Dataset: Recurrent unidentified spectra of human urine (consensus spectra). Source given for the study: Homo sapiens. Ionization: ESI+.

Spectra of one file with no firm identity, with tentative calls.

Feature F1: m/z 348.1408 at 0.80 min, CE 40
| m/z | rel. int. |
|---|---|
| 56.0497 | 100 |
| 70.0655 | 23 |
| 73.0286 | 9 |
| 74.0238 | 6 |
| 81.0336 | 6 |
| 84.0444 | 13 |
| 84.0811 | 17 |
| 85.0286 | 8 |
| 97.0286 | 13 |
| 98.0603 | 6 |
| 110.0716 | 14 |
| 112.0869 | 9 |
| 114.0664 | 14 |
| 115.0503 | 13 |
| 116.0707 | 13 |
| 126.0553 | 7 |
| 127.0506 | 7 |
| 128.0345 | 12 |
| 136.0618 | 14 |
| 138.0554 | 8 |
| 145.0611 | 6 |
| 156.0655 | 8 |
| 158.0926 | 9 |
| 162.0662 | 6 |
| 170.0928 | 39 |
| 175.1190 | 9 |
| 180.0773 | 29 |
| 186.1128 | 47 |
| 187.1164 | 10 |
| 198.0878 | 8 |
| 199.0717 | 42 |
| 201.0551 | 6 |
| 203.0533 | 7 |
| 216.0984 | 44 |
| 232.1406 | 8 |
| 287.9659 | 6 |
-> Tentatively 3-(3-amino-3-carboxypropyl)-5,6-dihydrouridine, NC(CCN1C(=O)CCN(C2OC(CO)C(O)C2O)C1=O)C(=O)O or a related isomer (C13H21N3O8, [M+H]+).
Structure candidates for C13H21N3O8 [M+H]+, most likely first: 3-(3-amino-3-carboxypropyl)-5,6-dihydrouridine, NC(CCN1C(=O)CCN(C2OC(CO)C(O)C2O)C1=O)C(=O)O 35% | none of these 65%
Peak assignments: 216.0984 C8H14N3O4+ | 201.0551 C12H9O3+ | 199.0717 C8H11N2O4+ | 198.0878 C8H12N3O3+ | 186.1128 C9H16NO3+ | 180.0773 C8H10N3O2+ | 170.0928 C7H12N3O2+ | 162.0662 C8H8N3O+ | 158.0926 C6H12N3O2+ | 156.0655 C7H10NO3+ | 145.0611 C5H9N2O3+ | 138.0554 C7H8NO2+ | 128.0345 C5H6NO3+ | 127.0506 C5H7N2O2+ | 126.0553 C6H8NO2+ | 116.0707 C5H10NO2+ | 115.0503 C4H7N2O2+ | 114.0664 C4H8N3O+ | 112.0869 C5H10N3+ | 110.0716 C5H8N3+ | 98.0603 C5H8NO+ | 97.0286 C5H5O2+ | 85.0286 C4H5O2+ | 84.0811 C5H10N+ | 84.0444 C4H6NO+ | 81.0336 C5H5O+ | 74.0238 C2H4NO2+ | 73.0286 C3H5O2+ | 70.0655 C4H8N+ | 56.0497 C3H6N+

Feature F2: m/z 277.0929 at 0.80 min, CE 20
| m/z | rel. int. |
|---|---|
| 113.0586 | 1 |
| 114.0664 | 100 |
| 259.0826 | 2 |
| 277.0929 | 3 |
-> Ion formula probably C12H13N4O4+.
Peak assignments: 277.0929 precursor | 114.0664 C4H8N3O+

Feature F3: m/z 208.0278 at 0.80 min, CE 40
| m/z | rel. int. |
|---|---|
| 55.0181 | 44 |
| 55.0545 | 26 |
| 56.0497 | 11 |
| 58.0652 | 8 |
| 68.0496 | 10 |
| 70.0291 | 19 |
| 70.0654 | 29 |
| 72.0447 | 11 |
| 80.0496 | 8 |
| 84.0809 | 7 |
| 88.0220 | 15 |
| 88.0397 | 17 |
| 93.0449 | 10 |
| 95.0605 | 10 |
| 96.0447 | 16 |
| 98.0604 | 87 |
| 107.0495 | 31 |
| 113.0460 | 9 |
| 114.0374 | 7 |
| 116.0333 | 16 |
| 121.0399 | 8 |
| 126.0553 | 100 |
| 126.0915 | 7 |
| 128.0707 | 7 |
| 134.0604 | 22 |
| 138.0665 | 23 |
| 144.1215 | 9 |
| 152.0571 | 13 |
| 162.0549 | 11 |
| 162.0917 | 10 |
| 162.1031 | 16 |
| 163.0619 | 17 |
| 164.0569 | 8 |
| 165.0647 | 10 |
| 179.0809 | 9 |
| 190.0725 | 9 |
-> Ion formula probably C6H10NO5S+.
Peak assignments: 128.0707 C6H10NO2+ | 126.0553 C6H8NO2+ | 98.0604 C5H8NO+ | 96.0447 C5H6NO+ | 88.0397 C3H6NO2+ | 88.0220 C3H6NS+ | 84.0809 C5H10N+ | 80.0496 C5H6N+ | 72.0447 C3H6NO+ | 70.0654 C4H8N+ | 70.0291 C3H4NO+ | 68.0496 C4H6N+ | 58.0652 C3H8N+ | 56.0497 C3H6N+ | 55.0545 C4H7+ | 55.0181 C3H3O+

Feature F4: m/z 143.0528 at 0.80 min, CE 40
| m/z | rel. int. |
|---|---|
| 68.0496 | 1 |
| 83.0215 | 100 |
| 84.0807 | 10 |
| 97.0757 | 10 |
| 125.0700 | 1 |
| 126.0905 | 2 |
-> Low-mass fragments fit 97.0757 C5H9N2+. Formula: undetermined. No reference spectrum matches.

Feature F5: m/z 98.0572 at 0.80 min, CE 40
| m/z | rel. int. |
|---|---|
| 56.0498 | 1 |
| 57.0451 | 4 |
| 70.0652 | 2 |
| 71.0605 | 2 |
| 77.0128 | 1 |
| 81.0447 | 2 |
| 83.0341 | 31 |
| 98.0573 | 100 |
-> Low-mass fragments fit 57.0451 C2H5N2+. Formula: undetermined. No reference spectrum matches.

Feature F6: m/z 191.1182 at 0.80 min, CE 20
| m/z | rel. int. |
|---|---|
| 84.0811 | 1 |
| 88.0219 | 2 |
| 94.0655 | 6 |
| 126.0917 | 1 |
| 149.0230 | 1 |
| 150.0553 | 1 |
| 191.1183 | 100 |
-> Likely formula C11H14N2O ([M+H]+, ion C11H15N2O+).
Peak assignments: 191.1183 precursor | 126.0917 C7H12NO+ | 94.0655 C6H8N+ | 84.0811 C5H10N+

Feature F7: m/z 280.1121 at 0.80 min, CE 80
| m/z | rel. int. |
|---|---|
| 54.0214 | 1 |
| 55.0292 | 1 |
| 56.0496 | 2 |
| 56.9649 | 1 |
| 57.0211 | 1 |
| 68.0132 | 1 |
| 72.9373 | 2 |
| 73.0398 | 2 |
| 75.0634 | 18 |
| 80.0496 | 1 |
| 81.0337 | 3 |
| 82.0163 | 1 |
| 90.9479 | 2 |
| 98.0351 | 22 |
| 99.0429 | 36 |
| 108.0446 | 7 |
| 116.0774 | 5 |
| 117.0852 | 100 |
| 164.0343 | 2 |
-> Low-mass fragments fit 108.0446 C6H6NO+, 98.0351 C3H4N3O+. Formula: undetermined. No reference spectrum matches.

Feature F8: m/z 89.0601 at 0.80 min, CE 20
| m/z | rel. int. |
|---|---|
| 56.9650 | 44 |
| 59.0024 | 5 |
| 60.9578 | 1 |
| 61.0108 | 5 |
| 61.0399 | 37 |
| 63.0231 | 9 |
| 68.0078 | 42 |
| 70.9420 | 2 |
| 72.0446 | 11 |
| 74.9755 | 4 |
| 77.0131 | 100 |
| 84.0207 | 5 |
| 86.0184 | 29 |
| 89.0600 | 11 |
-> Formula: undetermined. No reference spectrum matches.

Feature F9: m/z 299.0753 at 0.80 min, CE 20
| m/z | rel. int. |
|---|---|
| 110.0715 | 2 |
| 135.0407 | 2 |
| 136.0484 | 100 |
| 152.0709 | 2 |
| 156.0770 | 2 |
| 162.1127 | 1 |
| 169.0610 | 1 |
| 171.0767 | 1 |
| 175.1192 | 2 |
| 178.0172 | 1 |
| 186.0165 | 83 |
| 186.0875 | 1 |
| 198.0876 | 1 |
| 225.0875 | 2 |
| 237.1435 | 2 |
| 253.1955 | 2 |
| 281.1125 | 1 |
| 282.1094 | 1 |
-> Ion formula probably C12H12N4NaO4+.
Peak assignments: 186.0165 C8H5NNaO3+ | 136.0484 C4H7N3NaO+

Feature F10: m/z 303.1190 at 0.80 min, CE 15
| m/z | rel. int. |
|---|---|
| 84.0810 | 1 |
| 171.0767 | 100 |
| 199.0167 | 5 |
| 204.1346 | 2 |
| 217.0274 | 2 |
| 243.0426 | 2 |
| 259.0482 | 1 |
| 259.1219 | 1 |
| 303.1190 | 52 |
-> Ion formula probably C12H19N2O7+.
Structure candidates for C12H18N2O7 [M+H]+, most likely first: O=c1[nH]c(=O)n(C2OC(CO)C(O)C2O)cc1CCCO 22% | COCCc1cn(C2OC(CO)C(O)C2O)c(=O)[nH]c1=O 5% | Cc1cn(C2OC(CO)C(O)C2O)c(=O)n(CCO)c1=O (in silico) 5% | none of these 68%
Peak assignments: 303.1190 precursor | 171.0767 C7H11N2O3+

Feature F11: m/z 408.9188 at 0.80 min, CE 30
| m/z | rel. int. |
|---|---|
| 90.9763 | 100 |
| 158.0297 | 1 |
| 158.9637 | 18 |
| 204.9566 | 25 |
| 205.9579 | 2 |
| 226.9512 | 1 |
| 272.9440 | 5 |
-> Reads as inorganic or metal-containing ion.

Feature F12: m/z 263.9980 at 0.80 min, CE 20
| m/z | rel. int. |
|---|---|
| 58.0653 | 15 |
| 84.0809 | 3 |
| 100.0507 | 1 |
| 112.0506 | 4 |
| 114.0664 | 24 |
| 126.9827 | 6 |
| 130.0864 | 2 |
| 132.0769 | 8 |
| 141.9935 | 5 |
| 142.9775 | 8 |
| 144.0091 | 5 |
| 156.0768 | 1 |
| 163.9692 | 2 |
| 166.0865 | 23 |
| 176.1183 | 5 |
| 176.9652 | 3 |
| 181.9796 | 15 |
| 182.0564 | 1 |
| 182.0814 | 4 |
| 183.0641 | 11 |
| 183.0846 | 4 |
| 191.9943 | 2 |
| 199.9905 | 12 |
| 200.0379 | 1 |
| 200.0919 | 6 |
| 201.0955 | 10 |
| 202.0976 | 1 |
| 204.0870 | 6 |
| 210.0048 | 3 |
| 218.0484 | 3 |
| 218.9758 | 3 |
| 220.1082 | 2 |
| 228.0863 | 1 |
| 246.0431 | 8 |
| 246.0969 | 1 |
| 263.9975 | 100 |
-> Precursor loses CH3NO to 218.9758. Low-mass fragments fit 58.0653 C3H8N+. Formula: undetermined. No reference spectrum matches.

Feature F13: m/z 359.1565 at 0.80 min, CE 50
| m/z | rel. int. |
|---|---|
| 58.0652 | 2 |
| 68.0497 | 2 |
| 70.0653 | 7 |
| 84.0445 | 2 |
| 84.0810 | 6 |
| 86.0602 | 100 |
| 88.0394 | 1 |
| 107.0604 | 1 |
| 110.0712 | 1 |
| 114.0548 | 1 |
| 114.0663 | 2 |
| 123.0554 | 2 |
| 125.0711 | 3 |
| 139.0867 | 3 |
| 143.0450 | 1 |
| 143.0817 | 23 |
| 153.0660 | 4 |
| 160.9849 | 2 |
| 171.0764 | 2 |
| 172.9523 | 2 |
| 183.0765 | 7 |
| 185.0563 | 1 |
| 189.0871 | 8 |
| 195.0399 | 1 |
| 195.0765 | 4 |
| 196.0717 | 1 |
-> Formula candidates: C14H23N4O7+ (score 0.62, explains 95%). If right, neutral C14H22N4O7, [M+H]+. Under C14H23N4O7+: assigned ions: 189.0871 C7H13N2O4+, 183.0765 C8H11N2O3+, 153.0660 C7H9N2O2+, 143.0817 C6H11N2O2+, 86.0602 C4H8NO+, 84.0810 C5H10N+, 70.0653 C4H8N+. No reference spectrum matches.

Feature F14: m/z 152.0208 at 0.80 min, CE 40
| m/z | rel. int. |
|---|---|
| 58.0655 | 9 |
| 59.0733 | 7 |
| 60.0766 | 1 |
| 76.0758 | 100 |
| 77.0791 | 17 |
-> Formula: undetermined. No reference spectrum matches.

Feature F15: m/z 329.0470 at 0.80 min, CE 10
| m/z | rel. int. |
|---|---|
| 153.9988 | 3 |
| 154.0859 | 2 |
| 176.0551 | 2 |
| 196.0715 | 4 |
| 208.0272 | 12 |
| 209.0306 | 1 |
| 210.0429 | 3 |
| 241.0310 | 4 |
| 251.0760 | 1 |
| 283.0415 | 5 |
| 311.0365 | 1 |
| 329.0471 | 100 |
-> Precursor loses CH2O2 to 283.0415. Formula candidates: C12H14ClN4O3S+ (score 0.10, explains 67%). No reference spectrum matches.

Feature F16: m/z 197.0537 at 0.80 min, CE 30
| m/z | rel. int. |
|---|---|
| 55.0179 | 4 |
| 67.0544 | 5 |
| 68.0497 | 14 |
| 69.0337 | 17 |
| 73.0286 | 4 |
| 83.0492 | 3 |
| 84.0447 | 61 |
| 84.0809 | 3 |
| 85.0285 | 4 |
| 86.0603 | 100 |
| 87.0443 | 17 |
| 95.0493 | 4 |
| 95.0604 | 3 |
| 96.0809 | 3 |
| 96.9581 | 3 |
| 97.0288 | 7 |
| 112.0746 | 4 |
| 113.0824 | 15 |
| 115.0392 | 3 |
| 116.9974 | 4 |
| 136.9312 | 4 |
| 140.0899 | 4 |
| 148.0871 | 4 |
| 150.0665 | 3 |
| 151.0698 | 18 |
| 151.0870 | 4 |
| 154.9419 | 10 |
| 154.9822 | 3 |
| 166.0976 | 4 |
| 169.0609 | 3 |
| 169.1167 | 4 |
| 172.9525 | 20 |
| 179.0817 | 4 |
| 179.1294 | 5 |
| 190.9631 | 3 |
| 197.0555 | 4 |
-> Low-mass fragments fit 97.0288 C5H5O2+, 87.0443 C4H7O2+, 86.0603 C4H8NO+, 84.0447 C4H6NO+, 69.0337 C4H5O+, 68.0497 C4H6N+. Formula: undetermined. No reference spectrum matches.
